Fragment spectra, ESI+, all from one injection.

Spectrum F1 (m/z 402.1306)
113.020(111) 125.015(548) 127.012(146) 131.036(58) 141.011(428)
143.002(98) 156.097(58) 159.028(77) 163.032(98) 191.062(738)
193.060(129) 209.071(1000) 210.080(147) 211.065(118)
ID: Tentative composition C18H25ClNO7+. Estimated probability 0.61. Retention 2.4 min.
Peak formulas, by exact mass: m/z 125.015 C7H6Cl+; m/z 141.011 C7H6ClO+; m/z 159.028 C6H7O5+; m/z 191.062 C12H12Cl+; m/z 209.071 C12H14ClO+; m/z 210.080 C12H15ClO+•

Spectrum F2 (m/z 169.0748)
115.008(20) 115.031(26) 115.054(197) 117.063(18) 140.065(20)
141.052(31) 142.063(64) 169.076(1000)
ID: Tentatively Norharman, c1ccc2c(c1)[nH]c1cnccc12 (C11H8N2, [M+H]+). This scan alone may not settle the call. Estimated probability 0.51. Retention 2.6 min.
Structure candidates for C11H8N2 [M+H]+, most likely first: Norharman, c1ccc2c(c1)[nH]c1cnccc12: 0.51; 5-Carboline, c1ccc2c(c1)[nH]c1ccncc12: 0.04; other: 0.45
Peak formulas, by exact mass: m/z 115.054 C9H7+; m/z 169.076 C11H9N2+ precursor

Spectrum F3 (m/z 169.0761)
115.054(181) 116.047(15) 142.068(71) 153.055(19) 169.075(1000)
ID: Tentatively Norharman, c1ccc2c(c1)[nH]c1cnccc12 (C11H8N2, [M+H]+). Estimated probability 0.53. Retention 2.6 min.
Structure candidates for C11H8N2 [M+H]+, most likely first: Norharman, c1ccc2c(c1)[nH]c1cnccc12: 0.53; 5-Carboline, c1ccc2c(c1)[nH]c1ccncc12: 0.04; other: 0.43
Peak formulas, by exact mass: m/z 115.054 C9H7+; m/z 169.075 C11H9N2+ precursor

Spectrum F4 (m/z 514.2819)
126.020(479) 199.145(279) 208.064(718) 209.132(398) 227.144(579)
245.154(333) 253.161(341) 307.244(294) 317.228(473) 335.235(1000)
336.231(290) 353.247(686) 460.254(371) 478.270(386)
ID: Ion C26H44NO7S+, likely [M+H]+ of C26H43NO7S; structure open. Estimated probability 0.89. Retention 4.0 min.
Structure candidates for C26H43NO7S [M+H]+, most likely first: 7-oxo-taurodeoxycholate, CC(CCC(=O)NCCS(=O)(=O)O)C1CCC2C3C(=O)CC4CC(O)CCC4(C)C3CC(O)C12C: 0.49; CC(CCC(=O)NCCS(=O)(=O)O)C1CCC23C4C(CC(O)C12C)C1(C)CCC(O)CC1CC43O: 0.03; other: 0.48
Peak formulas, by exact mass: m/z 208.064 C7H14NO4S+; m/z 209.132 C16H17+; m/z 245.154 C16H21O2+; m/z 253.161 C15H25OS+; m/z 307.244 C20H35S+; m/z 317.228 C21H33S+; m/z 335.235 C24H31O+; m/z 336.231 C23H30NO+; m/z 353.247 C24H33O2+

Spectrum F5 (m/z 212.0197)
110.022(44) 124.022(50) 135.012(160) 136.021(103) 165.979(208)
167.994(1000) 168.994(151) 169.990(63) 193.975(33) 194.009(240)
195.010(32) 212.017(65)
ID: Ion C9H10NOS2+, likely [M+H]+ of C9H9NOS2; structure open. This scan alone may not settle the call. Estimated probability 0.91. Retention 4.1 min.
Structure candidates for C9H9NOS2 [M+H]+, most likely first: 2-(1,3-benzothiazol-2-ylsulfanyl)ethanol, OCCSc1nc2ccccc2s1: 0.27; 1-(1,3-benzothiazol-2-ylsulfanyl)ethanol, CC(O)Sc1nc2ccccc2s1: 0.07; other: 0.66
Peak formulas, by exact mass: m/z 124.022 C6H6NS+; m/z 136.021 C7H6NS+; m/z 167.994 C7H6NS2+; m/z 194.009 C9H8NS2+; m/z 212.017 C9H10NOS2+ precursor

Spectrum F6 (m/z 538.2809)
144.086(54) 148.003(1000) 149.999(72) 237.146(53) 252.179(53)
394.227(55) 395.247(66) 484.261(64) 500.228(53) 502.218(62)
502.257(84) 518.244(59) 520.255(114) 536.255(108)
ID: Tentative composition C26H45NNaO7S+. Estimated probability 0.84. Retention 4.1 min.
Peak formulas, by exact mass: m/z 149.999 C5H5NNaOS+; m/z 394.227 C18H36NO6S+; m/z 395.247 C19H39O6S+

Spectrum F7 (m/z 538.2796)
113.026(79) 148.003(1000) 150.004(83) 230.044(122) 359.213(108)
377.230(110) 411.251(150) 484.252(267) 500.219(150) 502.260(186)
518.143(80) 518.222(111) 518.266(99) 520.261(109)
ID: Ion C26H45NNaO7S+, likely [M+Na]+ of C26H45NO7S; structure open. Estimated probability 0.98. Retention 4.2 min.
Structure candidates for C26H45NO7S [M+Na]+, most likely first: taurohyocholic acid, CC(CCC(=O)NCCS(=O)(=O)O)C1CCC2C3C(O)C(O)C4CC(O)CCC4(C)C3CCC12C: 0.07; CC(CCC(=O)NCCS(=O)(=O)O)C1CCC2C3C(O)CC4CC(O)CCC4(C)C3(O)CCC12C: 0.03; other: 0.90

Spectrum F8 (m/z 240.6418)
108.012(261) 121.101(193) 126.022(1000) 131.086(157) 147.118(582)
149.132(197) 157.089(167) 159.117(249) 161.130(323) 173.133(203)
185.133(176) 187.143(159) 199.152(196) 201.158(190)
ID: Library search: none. No formula scored well. Retention 4.4 min.

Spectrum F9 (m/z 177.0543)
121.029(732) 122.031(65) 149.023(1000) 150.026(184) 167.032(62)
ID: Tentatively Monoethyl phthalate, CCOC(=O)c1ccccc1C(=O)O (C10H10O4, [M+H-H2O]+). Class: Benzene and substituted derivatives. Estimated probability 0.60. Retention 4.9 min.
Structure candidates for C10H10O4 [M+H-H2O]+, most likely first: Monoethyl phthalate, CCOC(=O)c1ccccc1C(=O)O: 0.60; other: 0.40
Peak formulas, by exact mass: m/z 121.029 C7H5O2+; m/z 149.023 C8H5O3+

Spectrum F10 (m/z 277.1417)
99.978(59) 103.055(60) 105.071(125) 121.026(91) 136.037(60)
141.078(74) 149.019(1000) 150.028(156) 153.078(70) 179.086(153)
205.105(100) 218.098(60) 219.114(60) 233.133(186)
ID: Tentative composition C16H21O4+. This scan alone may not settle the call. Some main peaks are unassigned, so the spectrum may be mixed. Retention 5.2 min.

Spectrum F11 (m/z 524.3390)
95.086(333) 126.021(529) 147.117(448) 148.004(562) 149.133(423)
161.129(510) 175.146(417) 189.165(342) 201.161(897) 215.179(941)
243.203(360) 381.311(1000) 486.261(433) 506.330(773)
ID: Composition C29H50NO5S+; not identified further. Retention 5.3 min.

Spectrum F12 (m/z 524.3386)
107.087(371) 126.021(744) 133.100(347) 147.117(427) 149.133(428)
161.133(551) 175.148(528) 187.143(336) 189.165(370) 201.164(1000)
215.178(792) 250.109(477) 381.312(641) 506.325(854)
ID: [M+H-H2O]+ of C29H51NO6S; a weak lead is 3alpha,7alpha-dihydroxy-5beta-cholestan-26-oyl taurine, CC(CCCC(C)C1CCC2C3C(O)CC4CC(O)CCC4(C)C3CCC12C)C(=O)NCCS(=O)(=O)O or something close to it. Estimated probability 0.51. Retention 5.4 min.
Structure candidates for C29H51NO6S [M+H-H2O]+, most likely first: 3alpha,7alpha-dihydroxy-5beta-cholestan-26-oyl taurine, CC(CCCC(C)C1CCC2C3C(O)CC4CC(O)CCC4(C)C3CCC12C)C(=O)NCCS(=O)(=O)O: 0.41; other: 0.59
Peak formulas, by exact mass: m/z 133.100 C10H13+; m/z 147.117 C11H15+; m/z 149.133 C11H17+; m/z 175.148 C13H19+; m/z 201.164 C15H21+; m/z 215.178 C16H23+; m/z 250.109 C10H20NO4S+; m/z 381.312 C27H41O+

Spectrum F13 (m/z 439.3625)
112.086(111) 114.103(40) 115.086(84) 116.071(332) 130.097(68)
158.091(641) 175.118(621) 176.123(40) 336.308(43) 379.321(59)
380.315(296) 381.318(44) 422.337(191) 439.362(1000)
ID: Likely the lipid FA 18:1 amide of arginine (C24H46N4O3, [M+H]+). Estimated probability 0.86. Retention 5.7 min.
Peak formulas, by exact mass: m/z 114.103 C5H12N3+; m/z 115.086 C5H11N2O+; m/z 116.071 C5H10NO2+; m/z 130.097 C5H12N3O+; m/z 158.091 C6H12N3O2+; m/z 175.118 C6H15N4O2+; m/z 380.315 C23H42NO3+; m/z 422.337 C24H44N3O3+; m/z 439.362 C24H47N4O3+ precursor

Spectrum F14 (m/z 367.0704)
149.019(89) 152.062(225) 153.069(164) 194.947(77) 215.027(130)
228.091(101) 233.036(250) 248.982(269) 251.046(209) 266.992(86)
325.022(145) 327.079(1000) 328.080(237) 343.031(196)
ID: Likely metal adduct ion. Estimated probability 0.56. Retention 6.1 min.

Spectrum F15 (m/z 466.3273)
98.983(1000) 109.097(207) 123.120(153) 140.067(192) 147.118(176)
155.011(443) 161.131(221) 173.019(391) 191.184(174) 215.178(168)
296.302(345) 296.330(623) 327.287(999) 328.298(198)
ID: Composition C23H49NO6P+; not identified further. This scan alone may not settle the call. Estimated probability 0.94. Retention 6.1 min.
Peak formulas, by exact mass: m/z 98.983 H4O4P+; m/z 215.178 C16H23+; m/z 296.330 C20H42N+; m/z 327.287 C20H39O3+

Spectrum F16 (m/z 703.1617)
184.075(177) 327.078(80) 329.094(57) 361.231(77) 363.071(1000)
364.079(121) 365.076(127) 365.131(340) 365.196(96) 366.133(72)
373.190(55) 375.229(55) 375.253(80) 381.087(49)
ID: Tentative composition C34H32NaO15+. Estimated probability 0.57. Retention 6.2 min.
Peak formulas, by exact mass: m/z 363.071 C17H15O9+; m/z 364.079 C17H16O9+•

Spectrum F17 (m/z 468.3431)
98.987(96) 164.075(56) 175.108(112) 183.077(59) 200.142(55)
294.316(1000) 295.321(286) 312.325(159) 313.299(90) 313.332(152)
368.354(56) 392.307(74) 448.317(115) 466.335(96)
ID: Likely the lipid LPE O-18:0 (C23H50NO6P, [M+H]+). Estimated probability 0.85. Retention 6.6 min.
Peak formulas, by exact mass: m/z 183.077 C6H16O4P+; m/z 200.142 C14H18N+; m/z 294.316 C20H40N+; m/z 312.325 C20H42NO+; m/z 368.354 C23H46NO2+

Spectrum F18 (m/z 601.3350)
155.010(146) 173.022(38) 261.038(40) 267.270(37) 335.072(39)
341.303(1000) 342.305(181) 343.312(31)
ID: Likely the lipid LPI 18:0 (C27H53O12P, [M+H]+). Estimated probability 0.78. Retention 6.7 min.
Peak formulas, by exact mass: m/z 155.010 C3H8O5P+; m/z 261.038 C13H9O6+; m/z 341.303 C21H41O3+

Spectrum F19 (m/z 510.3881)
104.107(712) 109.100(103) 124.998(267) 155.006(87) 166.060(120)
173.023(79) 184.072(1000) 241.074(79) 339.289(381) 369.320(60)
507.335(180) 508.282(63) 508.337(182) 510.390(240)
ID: Tentatively the lipid LPC O-18:0 (C26H56NO6P, [M+H]+). Estimated probability 0.70. Retention 6.8 min.
Peak formulas, by exact mass: m/z 104.107 C5H14NO+; m/z 109.100 C8H13+; m/z 184.072 C5H15NO4P+; m/z 510.390 C26H57NO6P+ precursor

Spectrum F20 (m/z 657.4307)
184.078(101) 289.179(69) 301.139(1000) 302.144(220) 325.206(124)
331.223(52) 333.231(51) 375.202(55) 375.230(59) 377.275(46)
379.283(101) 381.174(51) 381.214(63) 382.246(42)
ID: Tentative composition C35H57N6O6+. Estimated probability 0.66. Retention 7.3 min.
Peak formulas, by exact mass: m/z 289.179 C18H25O3+; m/z 325.206 C12H29N4O6+; m/z 333.231 C23H29N2+; m/z 375.202 C19H27N4O4+; m/z 377.275 C17H37N4O5+; m/z 381.174 C17H25N4O6+

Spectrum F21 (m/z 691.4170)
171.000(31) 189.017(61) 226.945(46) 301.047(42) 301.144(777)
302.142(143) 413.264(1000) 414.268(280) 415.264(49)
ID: Ion C40H60NaO8+, likely [M+Na]+ of C40H60O8; structure open. Estimated probability 0.81. Retention 8.2 min.
Peak formulas, by exact mass: m/z 301.144 C18H21O4+; m/z 413.264 C24H38NaO4+

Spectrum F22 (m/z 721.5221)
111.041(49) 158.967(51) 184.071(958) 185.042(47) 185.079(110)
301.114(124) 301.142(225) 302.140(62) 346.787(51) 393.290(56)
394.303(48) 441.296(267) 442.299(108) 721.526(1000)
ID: Tentative composition C41H74N2O6P+. This scan alone may not settle the call. Retention 8.4 min.

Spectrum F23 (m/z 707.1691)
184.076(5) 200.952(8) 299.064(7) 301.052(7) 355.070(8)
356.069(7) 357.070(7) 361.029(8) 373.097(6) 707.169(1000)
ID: Likely siloxane background ion. Estimated probability 0.95. Retention 8.5 min.

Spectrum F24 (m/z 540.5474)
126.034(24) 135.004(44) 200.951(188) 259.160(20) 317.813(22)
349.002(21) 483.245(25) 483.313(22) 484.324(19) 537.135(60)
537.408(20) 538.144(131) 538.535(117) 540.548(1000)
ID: Likely inorganic or metal-containing ion. This scan alone may not settle the call. Estimated probability 0.65. Retention 8.5 min.

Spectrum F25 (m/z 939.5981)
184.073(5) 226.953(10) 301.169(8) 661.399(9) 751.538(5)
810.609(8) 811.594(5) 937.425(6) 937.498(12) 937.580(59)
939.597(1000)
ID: Tentative composition C56H84NaO10+. This ion alone may not settle the call. Retention 8.6 min.

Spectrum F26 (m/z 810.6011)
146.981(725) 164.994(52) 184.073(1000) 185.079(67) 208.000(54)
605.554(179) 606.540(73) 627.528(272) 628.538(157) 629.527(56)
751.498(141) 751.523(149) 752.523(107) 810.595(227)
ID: Ion C46H85NO8P+, likely [M+H]+ of C46H84NO8P; structure open. This scan alone may not settle the call. Estimated probability 0.78. Retention 8.6 min.
Peak formulas, by exact mass: m/z 164.994 C4H6O5P+; m/z 184.073 C5H15NO4P+; m/z 208.000 C5H7NO6P+; m/z 605.554 C42H71NO+•; m/z 628.538 C37H75NO4P+; m/z 751.523 C43H76O8P+; m/z 752.523 C42H75NO8P+; m/z 810.595 C46H85NO8P+ precursor

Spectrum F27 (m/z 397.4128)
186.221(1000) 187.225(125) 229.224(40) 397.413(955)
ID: Ion C25H53N2O+, likely [M+H]+ of C25H52N2O; structure open. This scan alone may not settle the call. Estimated probability 0.84. Retention 8.6 min.
Structure candidates for C25H52N2O [M+H]+, most likely first: 1,3-didodecylurea, CCCCCCCCCCCCNC(=O)NCCCCCCCCCCCC: 0.37; other: 0.63
Peak formulas, by exact mass: m/z 186.221 C12H28N+; m/z 397.413 C25H53N2O+ precursor

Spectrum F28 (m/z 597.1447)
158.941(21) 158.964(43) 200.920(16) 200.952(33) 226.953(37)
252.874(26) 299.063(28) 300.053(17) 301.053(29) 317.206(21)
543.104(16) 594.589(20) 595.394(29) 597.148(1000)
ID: Likely siloxane background ion. This scan alone may not settle the call. Estimated probability 0.93. Retention 8.8 min.

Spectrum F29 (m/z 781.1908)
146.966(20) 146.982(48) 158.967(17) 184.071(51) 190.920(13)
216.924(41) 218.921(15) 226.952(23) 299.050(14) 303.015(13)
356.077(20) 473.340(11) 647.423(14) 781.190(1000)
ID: Likely siloxane background ion. This scan alone may not settle the call. Estimated probability 0.93. Retention 8.9 min.

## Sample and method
Source given for the study: animalia
Mass spectrometer: maXis
Preparation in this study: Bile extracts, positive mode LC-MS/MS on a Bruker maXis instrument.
Material: bile
Method: positive mode LC-MS/MS, maXis
Study: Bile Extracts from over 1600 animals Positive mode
